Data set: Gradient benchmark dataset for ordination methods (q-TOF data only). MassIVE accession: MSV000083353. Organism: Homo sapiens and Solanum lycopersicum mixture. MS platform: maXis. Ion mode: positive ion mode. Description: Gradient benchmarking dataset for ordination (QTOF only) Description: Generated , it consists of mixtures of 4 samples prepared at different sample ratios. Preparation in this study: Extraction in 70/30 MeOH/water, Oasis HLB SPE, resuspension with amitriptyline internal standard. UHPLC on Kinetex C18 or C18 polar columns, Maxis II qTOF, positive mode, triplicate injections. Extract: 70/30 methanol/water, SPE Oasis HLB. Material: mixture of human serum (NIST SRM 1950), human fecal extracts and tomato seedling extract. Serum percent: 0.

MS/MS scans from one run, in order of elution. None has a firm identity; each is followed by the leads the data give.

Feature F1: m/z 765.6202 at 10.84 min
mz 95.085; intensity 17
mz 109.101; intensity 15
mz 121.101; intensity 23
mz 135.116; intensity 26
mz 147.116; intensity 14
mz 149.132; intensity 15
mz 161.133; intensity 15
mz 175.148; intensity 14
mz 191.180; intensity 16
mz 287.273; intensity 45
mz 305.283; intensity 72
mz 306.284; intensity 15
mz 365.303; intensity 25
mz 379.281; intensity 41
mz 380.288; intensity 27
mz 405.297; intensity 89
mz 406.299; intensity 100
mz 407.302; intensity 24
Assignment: Best ion formula, uncertain: C46H85O8+. Another ion of the same compound would help confirm this.

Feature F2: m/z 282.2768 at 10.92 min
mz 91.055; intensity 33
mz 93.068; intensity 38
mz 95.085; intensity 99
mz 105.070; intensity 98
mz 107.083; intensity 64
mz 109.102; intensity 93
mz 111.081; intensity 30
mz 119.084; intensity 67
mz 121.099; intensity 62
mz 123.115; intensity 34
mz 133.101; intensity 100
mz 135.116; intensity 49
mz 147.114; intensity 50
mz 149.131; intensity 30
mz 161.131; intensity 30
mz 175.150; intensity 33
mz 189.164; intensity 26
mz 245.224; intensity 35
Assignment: Best ion formula, uncertain: C18H36NO+. A better scan would help confirm this.

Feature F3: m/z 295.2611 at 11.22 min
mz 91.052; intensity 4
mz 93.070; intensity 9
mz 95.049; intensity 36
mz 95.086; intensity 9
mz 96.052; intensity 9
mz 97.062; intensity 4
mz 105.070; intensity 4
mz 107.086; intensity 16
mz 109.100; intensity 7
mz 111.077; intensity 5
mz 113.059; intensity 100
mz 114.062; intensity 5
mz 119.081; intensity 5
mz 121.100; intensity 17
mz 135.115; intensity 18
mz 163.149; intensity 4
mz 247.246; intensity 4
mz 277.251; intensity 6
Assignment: Likely formula C19H34O2 ([M+H]+, ion C19H35O2+). Confidence 0.70.
Peak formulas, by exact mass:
m/z 277.251 C19H33O+
m/z 113.059 C6H9O2+
m/z 109.100 C8H13+
m/z 107.086 C8H11+
m/z 105.070 C8H9+
m/z 95.086 C7H11+
m/z 95.049 C6H7O+
m/z 93.070 C7H9+

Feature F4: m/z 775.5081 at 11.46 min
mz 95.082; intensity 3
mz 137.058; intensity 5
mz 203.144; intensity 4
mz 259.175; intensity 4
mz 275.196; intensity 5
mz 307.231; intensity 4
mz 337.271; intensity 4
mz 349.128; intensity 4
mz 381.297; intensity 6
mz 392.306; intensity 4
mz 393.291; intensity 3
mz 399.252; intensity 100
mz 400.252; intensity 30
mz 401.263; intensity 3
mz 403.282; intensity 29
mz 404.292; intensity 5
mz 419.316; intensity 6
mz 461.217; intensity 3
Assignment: Best ion formula, uncertain: C46H72NaO8+. Confidence 0.60.
Peak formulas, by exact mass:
m/z 419.316 C26H43O4+
m/z 403.282 C23H40NaO4+
m/z 381.297 C21H42NaO4+
m/z 137.058 C6H10NaO2+

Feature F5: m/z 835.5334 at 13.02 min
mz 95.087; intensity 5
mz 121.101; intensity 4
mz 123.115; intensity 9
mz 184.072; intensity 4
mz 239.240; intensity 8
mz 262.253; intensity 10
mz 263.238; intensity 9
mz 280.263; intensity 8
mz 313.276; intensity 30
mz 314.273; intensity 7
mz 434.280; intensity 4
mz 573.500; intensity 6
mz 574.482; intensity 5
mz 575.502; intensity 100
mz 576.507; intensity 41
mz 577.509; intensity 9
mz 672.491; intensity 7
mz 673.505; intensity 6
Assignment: Tentatively the lipid PI 34:2 (C43H79O13P, [M+H]+). Confidence 0.65.
Peak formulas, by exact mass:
m/z 673.505 C41H69O7+
m/z 575.502 C37H67O4+

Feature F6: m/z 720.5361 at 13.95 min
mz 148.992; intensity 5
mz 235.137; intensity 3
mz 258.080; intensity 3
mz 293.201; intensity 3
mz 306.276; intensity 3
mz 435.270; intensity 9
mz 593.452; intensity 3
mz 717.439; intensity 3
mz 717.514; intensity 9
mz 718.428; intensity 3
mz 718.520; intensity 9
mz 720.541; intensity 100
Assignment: The ion is C40H75NNaO8+. Another ion of the same compound would help confirm this.

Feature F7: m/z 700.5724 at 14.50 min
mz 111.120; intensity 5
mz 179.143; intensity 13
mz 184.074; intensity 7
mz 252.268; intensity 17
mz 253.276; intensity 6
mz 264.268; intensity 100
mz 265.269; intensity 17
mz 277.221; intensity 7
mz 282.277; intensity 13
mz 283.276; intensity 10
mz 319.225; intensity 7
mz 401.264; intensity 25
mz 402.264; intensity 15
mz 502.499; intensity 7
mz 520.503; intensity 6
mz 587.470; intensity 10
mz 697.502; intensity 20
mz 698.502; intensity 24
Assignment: Likely formula C40H77NO8 ([M+H]+, ion C40H78NO8+). Confidence 0.91.
Peak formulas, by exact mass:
m/z 502.499 C34H64NO+
m/z 319.225 C20H31O3+
m/z 264.268 C18H34N+
m/z 252.268 C17H34N+
m/z 179.143 C12H19O+

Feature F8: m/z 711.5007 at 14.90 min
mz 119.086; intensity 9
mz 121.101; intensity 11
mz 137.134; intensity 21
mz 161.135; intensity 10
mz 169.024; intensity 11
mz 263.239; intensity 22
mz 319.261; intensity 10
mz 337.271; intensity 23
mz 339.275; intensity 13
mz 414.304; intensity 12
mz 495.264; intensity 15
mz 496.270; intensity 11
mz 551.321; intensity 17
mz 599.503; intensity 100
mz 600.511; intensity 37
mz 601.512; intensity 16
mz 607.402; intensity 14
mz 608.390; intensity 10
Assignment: By mass alone: 169.024 C6H5N2O4+, 121.101 C9H13+.
